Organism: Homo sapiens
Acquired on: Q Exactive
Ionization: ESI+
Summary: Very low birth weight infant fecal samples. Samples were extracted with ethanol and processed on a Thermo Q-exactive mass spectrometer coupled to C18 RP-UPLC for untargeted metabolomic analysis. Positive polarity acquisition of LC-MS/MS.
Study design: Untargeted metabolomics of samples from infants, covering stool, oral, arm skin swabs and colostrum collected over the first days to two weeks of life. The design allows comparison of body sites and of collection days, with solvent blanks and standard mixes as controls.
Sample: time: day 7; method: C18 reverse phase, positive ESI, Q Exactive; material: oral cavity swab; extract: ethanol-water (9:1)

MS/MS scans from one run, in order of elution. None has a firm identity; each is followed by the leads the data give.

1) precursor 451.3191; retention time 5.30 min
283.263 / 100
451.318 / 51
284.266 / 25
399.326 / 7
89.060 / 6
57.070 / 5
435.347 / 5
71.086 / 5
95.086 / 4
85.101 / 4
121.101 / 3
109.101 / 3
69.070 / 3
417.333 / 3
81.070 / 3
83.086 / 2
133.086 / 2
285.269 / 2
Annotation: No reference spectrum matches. Ranked ion formulas (unconfirmed): C30H43O3+ (78% of fragment height). Assuming C30H43O3+: peaks explained: 283.263 C18H35O2+, 71.086 C5H11+, 57.070 C4H9+.

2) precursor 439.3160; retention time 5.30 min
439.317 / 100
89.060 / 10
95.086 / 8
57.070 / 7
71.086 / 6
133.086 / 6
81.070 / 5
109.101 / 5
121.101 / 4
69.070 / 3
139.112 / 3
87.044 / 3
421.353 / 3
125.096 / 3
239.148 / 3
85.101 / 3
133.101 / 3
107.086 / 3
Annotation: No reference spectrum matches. Ranked ion formulas (unconfirmed): C24H43N2O5+ (88% of fragment height). Fragments with one fitting formula: 133.101 C10H13+, 121.101 C9H13+, 109.101 C8H13+, 107.086 C8H11+, 95.086 C7H11+, 89.060 C4H9O2+, 87.044 C4H7O2+, 85.101 C6H13+, 81.070 C6H9+, 71.086 C5H11+, 69.070 C5H9+, 57.070 C4H9+. Commonly read as 89.060 (polyethylene glycol unit), though other structures fit.

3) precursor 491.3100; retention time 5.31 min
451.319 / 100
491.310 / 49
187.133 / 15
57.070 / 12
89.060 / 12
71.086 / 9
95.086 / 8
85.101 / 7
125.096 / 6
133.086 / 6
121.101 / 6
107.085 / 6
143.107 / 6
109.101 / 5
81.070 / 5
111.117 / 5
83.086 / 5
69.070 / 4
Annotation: C30H44NaO4+; most likely C30H44O4 as [M+Na]+. No structure assigned. This ion alone may not settle the call. (p = 0.78).
Fragment ions: 57.070: C4H9+; 69.070: C5H9+; 71.086: C5H11+; 81.070: C6H9+; 83.086: C6H11+; 85.101: C6H13+; 95.086: C7H11+; 107.085: C8H11+; 109.101: C8H13+; 111.117: C8H15+; 121.101: C9H13+; 125.096: C8H13O+; 143.107: C8H15O2+; 187.133: C10H19O3+; 491.310: C30H44NaO4+ precursor

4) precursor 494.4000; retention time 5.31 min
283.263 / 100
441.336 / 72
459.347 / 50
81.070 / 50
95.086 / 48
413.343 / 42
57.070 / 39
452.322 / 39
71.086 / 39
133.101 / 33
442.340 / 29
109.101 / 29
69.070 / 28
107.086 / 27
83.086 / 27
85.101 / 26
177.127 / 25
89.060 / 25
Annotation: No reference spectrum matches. No formula scored well. Fragments with one fitting formula: 133.101 C10H13+, 109.101 C8H13+, 107.086 C8H11+, 95.086 C7H11+, 89.060 C4H9O2+, 85.101 C6H13+, 83.086 C6H11+, 81.070 C6H9+, 71.086 C5H11+, 69.070 C5H9+, 57.070 C4H9+. Commonly read as 89.060 (polyethylene glycol unit), though other structures fit.

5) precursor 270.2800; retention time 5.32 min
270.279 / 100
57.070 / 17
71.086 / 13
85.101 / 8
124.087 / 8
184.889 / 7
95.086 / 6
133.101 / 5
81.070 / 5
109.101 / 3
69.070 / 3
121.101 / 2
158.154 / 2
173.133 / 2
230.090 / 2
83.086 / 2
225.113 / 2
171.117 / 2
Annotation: C17H36NO+; most likely C17H35NO as [M+H]+. No structure assigned. (p = 0.81).
Fragment ions: 57.070: C4H9+; 69.070: C5H9+; 71.086: C5H11+; 81.070: C6H9+; 83.086: C6H11+; 85.101: C6H13+; 95.086: C7H11+; 109.101: C8H13+; 121.101: C9H13+; 158.154: C9H20NO+; 270.279: C17H36NO+ precursor

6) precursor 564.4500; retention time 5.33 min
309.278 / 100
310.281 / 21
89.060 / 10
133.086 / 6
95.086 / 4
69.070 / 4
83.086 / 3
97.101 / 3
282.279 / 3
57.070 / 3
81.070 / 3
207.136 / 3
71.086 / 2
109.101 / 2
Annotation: [M+NH4]+ of C30H58O8; a weak lead is CCCCCCCCC=CCCCCCCCC(=O)OCCOCCOCCOCCOCCOCCO or something close to it. Likely class: Fatty Acyls. (p = 0.68).
Chance of each structure for C30H58O8 [M+NH4]+: CCCCCCCCC=CCCCCCCCC(=O)OCCOCCOCCOCCOCCOCCO 0.68; not listed 0.32
Fragment ions: 309.278: C20H37O2+

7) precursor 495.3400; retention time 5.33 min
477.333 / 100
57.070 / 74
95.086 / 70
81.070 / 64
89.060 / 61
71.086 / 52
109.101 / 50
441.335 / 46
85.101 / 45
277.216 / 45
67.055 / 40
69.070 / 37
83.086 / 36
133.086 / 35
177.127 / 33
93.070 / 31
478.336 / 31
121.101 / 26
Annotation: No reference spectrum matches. Ranked ion formulas (unconfirmed): C27H47N2O6+ (92% of fragment height). Fragments with one fitting formula: 121.101 C9H13+, 109.101 C8H13+, 95.086 C7H11+, 93.070 C7H9+, 89.060 C4H9O2+, 85.101 C6H13+, 83.086 C6H11+, 81.070 C6H9+, 71.086 C5H11+, 69.070 C5H9+, 67.055 C5H7+, 57.070 C4H9+. Commonly read as 89.060 (polyethylene glycol unit), though other structures fit.

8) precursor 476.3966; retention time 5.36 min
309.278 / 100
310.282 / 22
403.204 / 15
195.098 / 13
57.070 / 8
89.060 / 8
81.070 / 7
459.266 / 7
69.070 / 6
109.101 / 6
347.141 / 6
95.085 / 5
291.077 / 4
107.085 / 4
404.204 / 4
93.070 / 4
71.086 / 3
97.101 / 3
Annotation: Composition C26H54NO6+; not identified further. Some main peaks are unassigned, so the spectrum may be mixed.

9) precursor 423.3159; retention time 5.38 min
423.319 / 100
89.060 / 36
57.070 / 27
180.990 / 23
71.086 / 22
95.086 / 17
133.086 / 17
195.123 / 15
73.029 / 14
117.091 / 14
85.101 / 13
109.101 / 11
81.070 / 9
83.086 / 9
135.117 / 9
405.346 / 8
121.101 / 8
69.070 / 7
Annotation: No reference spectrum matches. No formula scored well. Fragments with one fitting formula: 135.117 C10H15+, 121.101 C9H13+, 109.101 C8H13+, 95.086 C7H11+, 89.060 C4H9O2+, 85.101 C6H13+, 83.086 C6H11+, 81.070 C6H9+, 73.029 C3H5O2+, 71.086 C5H11+, 69.070 C5H9+, 57.070 C4H9+. Commonly read as 89.060 (polyethylene glycol unit), though other structures fit.

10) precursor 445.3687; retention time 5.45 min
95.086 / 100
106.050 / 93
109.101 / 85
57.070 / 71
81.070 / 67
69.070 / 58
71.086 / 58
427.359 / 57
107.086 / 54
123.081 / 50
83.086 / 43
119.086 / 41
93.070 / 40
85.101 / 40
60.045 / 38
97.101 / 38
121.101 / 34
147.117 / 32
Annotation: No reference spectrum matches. No formula scored well. Neutral losses: H2O to 427.359. Fragments with one fitting formula: 147.117 C11H15+, 121.101 C9H13+, 119.086 C9H11+, 109.101 C8H13+, 107.086 C8H11+, 106.050 C3H8NO3+, 97.101 C7H13+, 95.086 C7H11+, 93.070 C7H9+, 85.101 C6H13+, 83.086 C6H11+, 81.070 C6H9+, 71.086 C5H11+, 69.070 C5H9+, 60.045 C2H6NO+, 57.070 C4H9+.

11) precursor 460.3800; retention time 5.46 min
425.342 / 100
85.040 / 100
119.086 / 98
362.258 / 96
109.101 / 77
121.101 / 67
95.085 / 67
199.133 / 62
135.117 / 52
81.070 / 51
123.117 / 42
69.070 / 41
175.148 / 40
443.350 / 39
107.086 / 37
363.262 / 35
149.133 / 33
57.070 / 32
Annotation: Best ion formula, uncertain: C29H50NO3+. (p = 0.77).
Fragment ions: 57.070: C4H9+; 69.070: C5H9+; 81.070: C6H9+; 95.085: C7H11+; 107.086: C8H11+; 109.101: C8H13+; 119.086: C9H11+; 121.101: C9H13+; 123.117: C9H15+; 135.117: C10H15+; 149.133: C11H17+; 175.148: C13H19+; 199.133: C11H19O3+; 425.342: C29H45O2+ (H2O + NH3 lost); 443.350: C29H47O3+ (NH3 lost)

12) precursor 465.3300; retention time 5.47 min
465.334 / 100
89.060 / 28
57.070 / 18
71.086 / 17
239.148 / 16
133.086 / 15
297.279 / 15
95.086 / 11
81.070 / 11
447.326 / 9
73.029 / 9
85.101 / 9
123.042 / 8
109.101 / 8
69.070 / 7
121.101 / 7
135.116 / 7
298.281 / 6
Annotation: Best ion formula, uncertain: C29H46NaO3+. This ion alone may not settle the call. (p = 0.59).
Fragment ions: 57.070: C4H9+; 69.070: C5H9+; 71.086: C5H11+; 73.029: C3H5O2+; 81.070: C6H9+; 85.101: C6H13+; 95.086: C7H11+; 109.101: C8H13+; 121.101: C9H13+; 123.042: C5H8NaO2+; 135.116: C10H15+; 297.279: C19H37O2+; 447.326: C29H44NaO2+ (H2O lost); 465.334: C29H46NaO3+ precursor

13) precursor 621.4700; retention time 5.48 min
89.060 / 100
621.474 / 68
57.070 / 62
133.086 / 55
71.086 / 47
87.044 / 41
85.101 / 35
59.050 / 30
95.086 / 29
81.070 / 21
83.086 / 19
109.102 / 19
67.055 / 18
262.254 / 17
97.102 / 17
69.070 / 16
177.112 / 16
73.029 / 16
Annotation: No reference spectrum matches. Ranked ion formulas (unconfirmed): C35H66NaO7+ (96% of fragment height). Fragments with one fitting formula: 109.102 C8H13+, 97.102 C7H13+, 95.086 C7H11+, 89.060 C4H9O2+, 87.044 C4H7O2+, 85.101 C6H13+, 83.086 C6H11+, 81.070 C6H9+, 73.029 C3H5O2+, 71.086 C5H11+, 69.070 C5H9+, 67.055 C5H7+, 59.050 C3H7O+, 57.070 C4H9+. Commonly read as 89.060 (polyethylene glycol unit), though other structures fit.

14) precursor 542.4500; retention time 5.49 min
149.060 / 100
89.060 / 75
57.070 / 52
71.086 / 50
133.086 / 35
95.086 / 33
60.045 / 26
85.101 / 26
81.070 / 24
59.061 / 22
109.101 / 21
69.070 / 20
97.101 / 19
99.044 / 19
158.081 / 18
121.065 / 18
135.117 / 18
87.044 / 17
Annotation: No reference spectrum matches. No formula scored well. Fragments with one fitting formula: 135.117 C10H15+, 109.101 C8H13+, 97.101 C7H13+, 95.086 C7H11+, 89.060 C4H9O2+, 87.044 C4H7O2+, 85.101 C6H13+, 81.070 C6H9+, 71.086 C5H11+, 69.070 C5H9+, 60.045 C2H6NO+, 59.061 C2H7N2+, 57.070 C4H9+. Commonly read as 89.060 (polyethylene glycol unit), though other structures fit.

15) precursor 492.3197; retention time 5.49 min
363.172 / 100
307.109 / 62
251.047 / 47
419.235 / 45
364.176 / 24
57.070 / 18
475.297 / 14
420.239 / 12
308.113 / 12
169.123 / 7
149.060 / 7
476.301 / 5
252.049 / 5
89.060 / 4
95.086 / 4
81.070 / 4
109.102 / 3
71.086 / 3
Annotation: Tentatively bis(2,4-ditert-butylphenyl) hydrogen phosphate, CC(C)(C)c1ccc(OP(=O)(O)Oc2ccc(C(C)(C)C)cc2C(C)(C)C)c(C(C)(C)C)c1 (C28H43O4P, [M+NH4]+). Likely class: Organic phosphoric acids and derivatives. (p = 0.63).
Chance of each structure for C28H43O4P [M+NH4]+: bis(2,4-ditert-butylphenyl) hydrogen phosphate, CC(C)(C)c1ccc(OP(=O)(O)Oc2ccc(C(C)(C)C)cc2C(C)(C)C)c(C(C)(C)C)c1 0.63; bis(2,6-ditert-butylphenyl) hydrogen phosphate, CC(C)(C)c1cccc(C(C)(C)C)c1OP(=O)(O)Oc1c(C(C)(C)C)cccc1C(C)(C)C 0.04; bis(3,5-ditert-butylphenyl) hydrogen phosphate, CC(C)(C)c1cc(OP(=O)(O)Oc2cc(C(C)(C)C)cc(C(C)(C)C)c2)cc(C(C)(C)C)c1 0.03; not listed 0.30
Fragment ions: 57.070: C4H9+; 251.047: C12H12O4P+; 307.109: C16H20O4P+; 363.172: C20H28O4P+; 419.235: C24H36O4P+ (C4H11N lost); 475.297: C28H44O4P+ (NH3 lost)

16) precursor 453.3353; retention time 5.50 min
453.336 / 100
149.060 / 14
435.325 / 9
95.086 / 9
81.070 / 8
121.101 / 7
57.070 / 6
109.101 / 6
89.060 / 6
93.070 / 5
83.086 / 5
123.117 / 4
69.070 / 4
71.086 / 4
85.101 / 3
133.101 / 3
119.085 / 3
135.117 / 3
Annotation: Composition C30H45O3+; not identified further. This scan alone may not settle the call. (p = 0.96).
Fragment ions: 57.070: C4H9+; 69.070: C5H9+; 71.086: C5H11+; 81.070: C6H9+; 83.086: C6H11+; 85.101: C6H13+; 93.070: C7H9+; 95.086: C7H11+; 109.101: C8H13+; 119.085: C9H11+; 121.101: C9H13+; 123.117: C9H15+; 133.101: C10H13+; 135.117: C10H15+; 149.060: C9H9O2+; 435.325: C30H43O2+ (H2O lost); 453.336: C30H45O3+ precursor

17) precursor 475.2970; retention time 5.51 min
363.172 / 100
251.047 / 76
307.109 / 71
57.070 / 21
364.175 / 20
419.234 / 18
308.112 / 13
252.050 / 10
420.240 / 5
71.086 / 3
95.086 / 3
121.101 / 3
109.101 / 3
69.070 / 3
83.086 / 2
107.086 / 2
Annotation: C28H44O4P+; most likely C28H43O4P as [M+H]+. No structure assigned. Likely class: Organic phosphoric acids and derivatives. (p = 0.89).
Chance of each structure for C28H43O4P [M+H]+: bis(2,4-ditert-butylphenyl) hydrogen phosphate, CC(C)(C)c1ccc(OP(=O)(O)Oc2ccc(C(C)(C)C)cc2C(C)(C)C)c(C(C)(C)C)c1 0.30; bis(2,6-ditert-butylphenyl) hydrogen phosphate, CC(C)(C)c1cccc(C(C)(C)C)c1OP(=O)(O)Oc1c(C(C)(C)C)cccc1C(C)(C)C 0.07; CC(C)(C)CC(C)(C)c1ccc(OP(=O)(O)Oc2ccc(C(C)(C)CC(C)(C)C)cc2)cc1 0.04; bis(3,5-ditert-butylphenyl) hydrogen phosphate, CC(C)(C)c1cc(OP(=O)(O)Oc2cc(C(C)(C)C)cc(C(C)(C)C)c2)cc(C(C)(C)C)c1 0.03; not listed 0.56
Fragment ions: 57.070: C4H9+; 251.047: C12H12O4P+; 307.109: C16H20O4P+; 363.172: C20H28O4P+; 419.234: C24H36O4P+ (C4H8 lost)

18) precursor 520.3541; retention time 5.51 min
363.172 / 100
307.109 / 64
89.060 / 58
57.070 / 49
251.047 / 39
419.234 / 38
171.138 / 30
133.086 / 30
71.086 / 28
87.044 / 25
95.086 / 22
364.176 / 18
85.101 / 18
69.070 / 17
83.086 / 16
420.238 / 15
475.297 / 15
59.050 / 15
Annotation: C30H51NO4P+; most likely C30H47O4P as [M+NH4]+. No structure assigned. (p = 0.76).
Chance of each structure for C30H47O4P [M+NH4]+: bis(2,4-ditert-butylphenyl) ethyl phosphate, CCOP(=O)(Oc1ccc(C(C)(C)C)cc1C(C)(C)C)Oc1ccc(C(C)(C)C)cc1C(C)(C)C 0.49; bis(4-nonylphenyl) hydrogen phosphate, CCCCCCCCCc1ccc(OP(=O)(O)Oc2ccc(CCCCCCCCC)cc2)cc1 0.03; not listed 0.48
Fragment ions: 57.070: C4H9+; 59.050: C3H7O+; 69.070: C5H9+; 71.086: C5H11+; 83.086: C6H11+; 85.101: C6H13+; 95.086: C7H11+; 251.047: C12H12O4P+; 307.109: C16H20O4P+; 363.172: C20H28O4P+; 419.234: C24H36O4P+; 475.297: C28H44O4P+ (C2H7N lost)

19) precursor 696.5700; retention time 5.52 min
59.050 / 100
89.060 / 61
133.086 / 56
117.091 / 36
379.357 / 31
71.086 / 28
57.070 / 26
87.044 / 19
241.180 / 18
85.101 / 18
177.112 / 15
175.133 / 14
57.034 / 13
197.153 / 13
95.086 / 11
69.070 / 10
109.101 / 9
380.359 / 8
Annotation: Best ion formula, uncertain: C39H79NNaO7+. This ion alone may not settle the call. (p = 0.69).
Fragment ions: 57.034: C3H5O+; 57.070: C4H9+; 59.050: C3H7O+; 69.070: C5H9+; 71.086: C5H11+; 85.101: C6H13+; 87.044: C4H7O2+; 95.086: C7H11+; 109.101: C8H13+; 117.091: C6H13O2+; 175.133: C9H19O3+; 197.153: C12H21O2+; 241.180: C14H25O3+

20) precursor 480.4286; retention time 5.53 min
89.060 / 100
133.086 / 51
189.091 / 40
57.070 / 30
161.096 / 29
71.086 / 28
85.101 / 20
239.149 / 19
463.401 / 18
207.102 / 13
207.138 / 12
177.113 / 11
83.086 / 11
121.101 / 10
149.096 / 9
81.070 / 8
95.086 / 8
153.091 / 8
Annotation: Best ion formula, uncertain: C26H58NO6+. This scan alone may not settle the call. (p = 0.72).
Chance of each structure for C26H54O6 [M+NH4]+: CCCCCCCCCCCCCOCC(C)OCC(C)OCC(C)OCCOCCO 0.22; CCCCCCCCCCCCCCOCC(C)OCC(C)OCCOCCOCCO 0.03; not listed 0.75
Fragment ions: 57.070: C4H9+; 71.086: C5H11+; 81.070: C6H9+; 83.086: C6H11+; 85.101: C6H13+; 95.086: C7H11+; 121.101: C9H13+; 149.096: C10H13O+; 153.091: C9H13O2+; 161.096: C11H13O+; 207.138: C13H19O2+; 239.149: C10H23O6+; 463.401: C26H55O6+ (NH3 lost)

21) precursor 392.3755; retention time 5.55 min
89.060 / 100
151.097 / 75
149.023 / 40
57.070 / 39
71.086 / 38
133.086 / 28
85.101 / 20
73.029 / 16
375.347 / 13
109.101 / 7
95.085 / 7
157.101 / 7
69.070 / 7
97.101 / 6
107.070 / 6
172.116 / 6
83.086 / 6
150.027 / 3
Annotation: [M+NH4]+ of C22H46O4; a weak lead is 2-[2-(2-hexadecoxyethoxy)ethoxy]ethanol, CCCCCCCCCCCCCCCCOCCOCCOCCO or something close to it. (p = 0.51).
Chance of each structure for C22H46O4 [M+NH4]+: 2-[2-(2-hexadecoxyethoxy)ethoxy]ethanol, CCCCCCCCCCCCCCCCOCCOCCOCCO 0.51; 2-[2-[2-(2-hexyldecoxy)ethoxy]ethoxy]ethanol, CCCCCCCCC(CCCCCC)COCCOCCOCCO 0.04; CC(C)CCCCCCCCCCCCCOCCOCCOCCO (in silico) 0.03; not listed 0.42
Fragment ions: 57.070: C4H9+; 69.070: C5H9+; 71.086: C5H11+; 73.029: C3H5O2+; 83.086: C6H11+; 85.101: C6H13+; 95.085: C7H11+; 97.101: C7H13+; 107.070: C4H11O3+; 109.101: C8H13+; 151.097: C6H15O4+; 375.347: C22H47O4+ (NH3 lost)

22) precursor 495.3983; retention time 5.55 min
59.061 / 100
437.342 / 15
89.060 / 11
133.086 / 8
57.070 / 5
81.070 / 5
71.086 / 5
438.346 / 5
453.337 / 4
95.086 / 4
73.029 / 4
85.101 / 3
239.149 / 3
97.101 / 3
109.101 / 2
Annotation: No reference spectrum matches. No formula scored well. Fragments with one fitting formula: 89.060 C4H9O2+, 59.061 C2H7N2+, 57.070 C4H9+.

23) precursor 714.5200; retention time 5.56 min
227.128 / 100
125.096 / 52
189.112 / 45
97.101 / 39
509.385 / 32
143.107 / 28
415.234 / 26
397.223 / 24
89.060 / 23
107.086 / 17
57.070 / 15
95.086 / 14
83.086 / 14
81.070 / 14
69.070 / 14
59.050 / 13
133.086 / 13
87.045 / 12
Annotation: Best ion formula, uncertain: C39H72NO10+.
Fragment ions: 57.070: C4H9+; 59.050: C3H7O+; 69.070: C5H9+; 81.070: C6H9+; 83.086: C6H11+; 87.045: C4H7O2+; 95.086: C7H11+; 97.101: C7H13+; 107.086: C8H11+; 125.096: C8H13O+; 143.107: C8H15O2+; 189.112: C9H17O4+; 227.128: C12H19O4+; 397.223: C21H33O7+; 415.234: C21H35O8+; 509.385: C30H53O6+

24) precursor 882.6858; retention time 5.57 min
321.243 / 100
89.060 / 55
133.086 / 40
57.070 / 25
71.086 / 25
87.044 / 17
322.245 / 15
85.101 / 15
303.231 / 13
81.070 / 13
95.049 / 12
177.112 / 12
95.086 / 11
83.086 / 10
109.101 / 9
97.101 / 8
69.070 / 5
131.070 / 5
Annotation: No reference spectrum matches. No formula scored well. Fragments with one fitting formula: 109.101 C8H13+, 97.101 C7H13+, 95.086 C7H11+, 89.060 C4H9O2+, 87.044 C4H7O2+, 85.101 C6H13+, 83.086 C6H11+, 81.070 C6H9+, 71.086 C5H11+, 57.070 C4H9+. Commonly read as 89.060 (polyethylene glycol unit), though other structures fit.

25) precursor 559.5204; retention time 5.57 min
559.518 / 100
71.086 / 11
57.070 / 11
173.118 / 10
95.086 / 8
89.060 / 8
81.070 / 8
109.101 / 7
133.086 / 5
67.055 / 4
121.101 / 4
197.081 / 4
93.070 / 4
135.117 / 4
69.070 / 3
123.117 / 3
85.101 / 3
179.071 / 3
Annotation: Best ion formula, uncertain: C34H68N2NaO2+. This ion alone may not settle the call. (p = 0.58).
Fragment ions: 57.070: C4H9+; 67.055: C5H7+; 69.070: C5H9+; 71.086: C5H11+; 81.070: C6H9+; 85.101: C6H13+; 93.070: C7H9+; 95.086: C7H11+; 109.101: C8H13+; 121.101: C9H13+; 123.117: C9H15+; 135.117: C10H15+; 559.518: C34H68N2NaO2+ precursor
